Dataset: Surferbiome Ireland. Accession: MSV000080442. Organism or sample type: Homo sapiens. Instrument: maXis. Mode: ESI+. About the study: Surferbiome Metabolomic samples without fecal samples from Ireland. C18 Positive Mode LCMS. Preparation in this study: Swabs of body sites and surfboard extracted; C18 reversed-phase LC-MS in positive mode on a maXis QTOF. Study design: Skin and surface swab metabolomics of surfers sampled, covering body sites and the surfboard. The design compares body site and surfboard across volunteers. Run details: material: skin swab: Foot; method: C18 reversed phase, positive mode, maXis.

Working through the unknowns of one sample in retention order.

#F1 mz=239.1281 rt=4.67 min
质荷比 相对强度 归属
239.126 7 precursor
229.113 3
228.109 3
223.168 4
222.153 3
220.167 2
218.101 3
216.089 4
202.161 3
189.043 3
179.106 3
169.028 3
165.120 2
164.077 13
163.075 100 C10H11O2+ loss of C3H8O2
162.997 3
162.009 3
151.163 4
150.101 3
145.069 3
135.083 4
126.098 3
123.043 3
117.089 24
117.071 4
113.063 3
107.049 3
106.070 3
106.037 8
105.033 47 C7H5O+
99.080 8 C6H11O+
91.051 3
85.103 3
83.050 3
81.071 3
79.882 3
Annotation: Ion C13H19O4+, likely [M+H]+ of C13H18O4; structure open. This scan alone may not settle the call. (p = 0.87).
Possible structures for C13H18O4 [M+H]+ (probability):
  1-(2-hydroxypropoxy)propan-2-yl benzoate, CC(O)COCC(C)OC(=O)c1ccccc1: 35%
  1-(1-hydroxypropan-2-yloxy)propan-2-yl benzoate, CC(CO)OCC(C)OC(=O)c1ccccc1: 8%
  not listed: 57%

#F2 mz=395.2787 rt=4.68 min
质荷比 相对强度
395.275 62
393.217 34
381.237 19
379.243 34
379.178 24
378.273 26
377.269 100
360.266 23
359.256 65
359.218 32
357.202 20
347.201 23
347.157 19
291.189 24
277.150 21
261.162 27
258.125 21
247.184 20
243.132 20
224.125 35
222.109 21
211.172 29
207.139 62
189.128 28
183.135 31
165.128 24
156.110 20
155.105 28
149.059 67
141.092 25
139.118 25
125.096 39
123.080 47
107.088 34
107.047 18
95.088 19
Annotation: Precursor loses H2O to 377.269, 2 H2O to 359.256. Ranked ion formulas (unconfirmed): C23H39O5+ (score 0.90, explains 51%). Under C23H39O5+: main product ions: 377.269 C23H37O4+, 359.256 C23H35O3+, 207.139 C13H19O2+, 189.128 C13H17O+, 165.128 C11H17O+, 149.059 C9H9O2+, 141.092 C8H13O2+, 125.096 C8H13O+, 123.080 C8H11O+. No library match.

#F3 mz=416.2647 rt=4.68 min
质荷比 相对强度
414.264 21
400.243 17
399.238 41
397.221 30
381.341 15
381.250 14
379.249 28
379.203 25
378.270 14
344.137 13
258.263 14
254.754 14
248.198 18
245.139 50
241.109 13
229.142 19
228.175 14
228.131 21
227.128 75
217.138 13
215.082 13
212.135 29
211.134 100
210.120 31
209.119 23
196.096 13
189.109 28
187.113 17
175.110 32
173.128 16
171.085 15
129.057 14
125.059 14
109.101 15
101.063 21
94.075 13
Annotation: Best ion formula, uncertain: C21H38NO7+.

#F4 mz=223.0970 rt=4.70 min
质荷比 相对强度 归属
223.096 9 precursor
219.092 4
209.122 4
205.114 4
204.138 5
199.053 5
192.787 5
189.079 5
188.145 5
178.086 7
178.058 8
177.056 66 C10H9O3+ loss of C2H6O
176.841 3
171.113 4
167.106 4 C10H15O2+ loss of C2O2
167.028 5
165.090 6
163.048 5
159.963 4
151.177 5
151.028 4
150.026 10
149.024 100 C8H5O3+ loss of C4H10O
148.937 6
143.105 5
135.116 4
131.002 7
125.098 13
125.060 6 C7H9O2+ loss of C5H6O2
123.114 5
121.027 3
107.074 6
107.002 3
99.081 5 C6H11O+
97.066 5 C6H9O+
87.032 7
Annotation: Tentatively Diethyl phthalate, CCOC(=O)c1ccccc1C(=O)OCC (C12H14O4, [M+H]+). (p = 0.56).
Possible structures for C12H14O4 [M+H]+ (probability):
  Diethyl phthalate, CCOC(=O)c1ccccc1C(=O)OCC: 56%
  Monobutyl phthalate, CCCCOC(=O)c1ccccc1C(=O)O: 3%
  not listed: 41%

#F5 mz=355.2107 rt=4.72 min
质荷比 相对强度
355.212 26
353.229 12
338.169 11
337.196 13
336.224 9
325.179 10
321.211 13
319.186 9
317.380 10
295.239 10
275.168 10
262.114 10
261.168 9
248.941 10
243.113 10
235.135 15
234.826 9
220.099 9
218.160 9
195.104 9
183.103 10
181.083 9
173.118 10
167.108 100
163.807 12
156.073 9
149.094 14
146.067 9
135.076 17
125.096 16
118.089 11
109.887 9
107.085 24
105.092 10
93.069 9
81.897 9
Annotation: Best ion formula, uncertain: C19H31O6+. This scan alone may not settle the call.

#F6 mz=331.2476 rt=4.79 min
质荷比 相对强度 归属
329.238 4
314.207 9
313.240 5
313.201 29
297.205 5 C17H29O4+ loss of CH6O
295.226 5 C18H31O3+ loss of 2 H2O
293.211 5
280.193 4
279.232 4
279.197 11 C17H27O3+ loss of CH8O2
278.225 4
277.210 19
214.077 4
190.114 5
189.113 45 C9H17O4+
171.101 30 C9H15O3+
162.102 6
153.091 5 C9H13O2+
153.003 4
151.846 4
150.062 10
149.059 100 C9H9O2+
143.107 5 C8H15O2+
139.111 5 C9H15O+
129.089 4
126.099 6
125.096 17 C8H13O+
111.078 4
109.099 4
108.088 4
105.032 6
98.107 4
97.101 5 C7H13+
97.063 4
96.090 4
85.067 4
Annotation: Tentatively 9-(9-hydroxynonoxy)-9-oxononanoic acid, O=C(O)CCCCCCCC(=O)OCCCCCCCCCO (C18H34O5, [M+H]+). (p = 0.60).
Possible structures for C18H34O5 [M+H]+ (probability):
  9-(9-hydroxynonoxy)-9-oxononanoic acid, O=C(O)CCCCCCCC(=O)OCCCCCCCCCO: 60%
  not listed: 40%

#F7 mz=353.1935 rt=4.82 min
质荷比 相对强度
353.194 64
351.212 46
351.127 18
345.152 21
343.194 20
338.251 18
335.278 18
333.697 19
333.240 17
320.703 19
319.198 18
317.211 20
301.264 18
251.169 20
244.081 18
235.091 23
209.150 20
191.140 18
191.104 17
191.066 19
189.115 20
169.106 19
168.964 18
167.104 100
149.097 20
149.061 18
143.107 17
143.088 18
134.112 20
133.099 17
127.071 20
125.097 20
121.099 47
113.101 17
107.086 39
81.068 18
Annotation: Best ion formula, uncertain: C17H30NaO6+. This ion alone may not settle the call.

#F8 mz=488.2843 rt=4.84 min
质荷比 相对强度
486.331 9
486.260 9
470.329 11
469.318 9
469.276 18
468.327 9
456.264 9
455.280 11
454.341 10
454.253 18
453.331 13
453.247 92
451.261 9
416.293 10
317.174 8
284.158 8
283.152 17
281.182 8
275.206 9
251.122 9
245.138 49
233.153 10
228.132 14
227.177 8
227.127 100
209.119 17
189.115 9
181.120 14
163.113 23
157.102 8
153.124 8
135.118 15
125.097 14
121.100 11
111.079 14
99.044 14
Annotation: Precursor loses H2O + NH3 to 453.247. Small ions: 163.113 C11H15O+. No formula scored well. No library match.

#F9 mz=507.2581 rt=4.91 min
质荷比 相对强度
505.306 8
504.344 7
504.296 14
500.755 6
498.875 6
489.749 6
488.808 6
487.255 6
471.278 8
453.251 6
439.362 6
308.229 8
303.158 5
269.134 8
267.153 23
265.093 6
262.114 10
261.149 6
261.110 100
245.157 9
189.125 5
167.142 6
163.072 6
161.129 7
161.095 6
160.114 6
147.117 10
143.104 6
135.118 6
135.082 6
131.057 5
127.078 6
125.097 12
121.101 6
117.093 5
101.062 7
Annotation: Small ions: 147.117 C11H15+, 121.101 C9H13+. No formula scored well. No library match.

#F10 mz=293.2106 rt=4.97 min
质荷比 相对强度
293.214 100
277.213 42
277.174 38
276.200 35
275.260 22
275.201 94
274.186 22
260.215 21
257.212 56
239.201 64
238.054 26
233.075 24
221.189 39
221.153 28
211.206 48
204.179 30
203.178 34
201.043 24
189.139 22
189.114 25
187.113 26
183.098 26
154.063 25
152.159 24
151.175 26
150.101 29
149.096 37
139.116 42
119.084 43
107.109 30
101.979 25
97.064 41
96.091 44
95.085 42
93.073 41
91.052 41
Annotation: Precursor loses H2O to 275.201. Ranked ion formulas (unconfirmed): C18H29O3+ (score 0.88, explains 39%). Under C18H29O3+: fragments: 275.201 C18H27O2+, 239.201 C15H27O2+, 221.189 C15H25O+, 221.153 C14H21O2+, 211.206 C14H27O+, 149.096 C10H13O+, 95.085 C7H11+. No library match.

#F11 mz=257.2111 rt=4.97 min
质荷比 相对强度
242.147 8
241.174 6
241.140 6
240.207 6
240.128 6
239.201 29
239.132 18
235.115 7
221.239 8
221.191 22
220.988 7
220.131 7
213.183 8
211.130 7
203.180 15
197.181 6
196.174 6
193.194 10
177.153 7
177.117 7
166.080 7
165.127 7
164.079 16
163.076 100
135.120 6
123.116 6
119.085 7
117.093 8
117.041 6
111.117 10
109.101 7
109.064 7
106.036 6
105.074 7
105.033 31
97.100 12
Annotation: Composition C15H29O3+; not identified further. Much of the strong signal is not assigned to this ion.

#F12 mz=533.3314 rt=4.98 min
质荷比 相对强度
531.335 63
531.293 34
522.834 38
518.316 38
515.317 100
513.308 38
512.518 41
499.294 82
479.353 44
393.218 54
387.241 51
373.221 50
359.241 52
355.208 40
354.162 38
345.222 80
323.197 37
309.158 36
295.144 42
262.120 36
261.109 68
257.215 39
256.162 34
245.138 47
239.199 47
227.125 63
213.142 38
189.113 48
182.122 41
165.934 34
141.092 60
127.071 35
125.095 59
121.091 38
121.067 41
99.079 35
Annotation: Best ion formula, uncertain: C27H49O10+. This scan alone may not settle the call. Much of the strong signal is not assigned to this ion.

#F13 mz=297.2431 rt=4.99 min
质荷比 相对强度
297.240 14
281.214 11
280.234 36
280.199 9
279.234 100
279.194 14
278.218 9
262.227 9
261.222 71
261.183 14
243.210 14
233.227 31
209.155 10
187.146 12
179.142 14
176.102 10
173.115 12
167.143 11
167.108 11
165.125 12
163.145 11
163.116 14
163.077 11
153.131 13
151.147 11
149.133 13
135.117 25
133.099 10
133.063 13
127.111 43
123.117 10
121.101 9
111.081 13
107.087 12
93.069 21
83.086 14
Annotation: Composition C18H33O3+; not identified further. This scan alone may not settle the call.

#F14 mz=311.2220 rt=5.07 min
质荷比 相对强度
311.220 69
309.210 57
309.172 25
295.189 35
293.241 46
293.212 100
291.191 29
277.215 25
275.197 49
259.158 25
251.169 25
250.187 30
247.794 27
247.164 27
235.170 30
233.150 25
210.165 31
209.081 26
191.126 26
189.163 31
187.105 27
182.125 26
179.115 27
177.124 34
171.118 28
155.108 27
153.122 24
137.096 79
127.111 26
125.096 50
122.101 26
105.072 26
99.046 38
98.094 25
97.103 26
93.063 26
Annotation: Composition C18H31O4+; not identified further. Much of the strong signal is not assigned to this ion.

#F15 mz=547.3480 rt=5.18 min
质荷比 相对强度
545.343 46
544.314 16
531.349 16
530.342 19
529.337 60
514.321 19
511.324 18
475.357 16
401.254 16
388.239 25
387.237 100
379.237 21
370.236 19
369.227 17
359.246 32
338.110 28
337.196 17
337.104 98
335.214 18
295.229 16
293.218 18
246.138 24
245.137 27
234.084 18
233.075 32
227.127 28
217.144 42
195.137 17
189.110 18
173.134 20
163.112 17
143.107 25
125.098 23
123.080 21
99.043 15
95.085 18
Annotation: Best ion formula, uncertain: C28H51O10+. This scan alone may not settle the call.

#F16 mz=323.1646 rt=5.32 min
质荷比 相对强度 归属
323.165 100 precursor
321.246 8
321.199 6
308.139 5 C20H20O3+•
295.172 4
295.125 6
281.119 6
259.172 6
251.104 7
245.069 4
243.101 8 C15H15O3+ loss of C6H8
237.084 4
230.130 8 C15H18O2+•
229.126 6
225.090 4 C15H13O2+ loss of C6H10O
217.120 6
215.108 5
213.090 6 C14H13O2+
204.120 5
203.105 7
201.091 4 C13H13O2+
191.104 7
189.093 8
187.077 4
185.098 10
177.091 17 C11H13O2+
176.084 48 C11H12O2+•
175.076 6 C11H11O2+
171.083 4
165.093 4
161.061 15
151.076 24 C9H11O2+
147.081 10 C10H11O+
133.066 11
108.051 6
107.050 17 C7H7O+
Annotation: Best ion formula, uncertain: C21H23O3+. This scan alone may not settle the call. (p = 0.76)
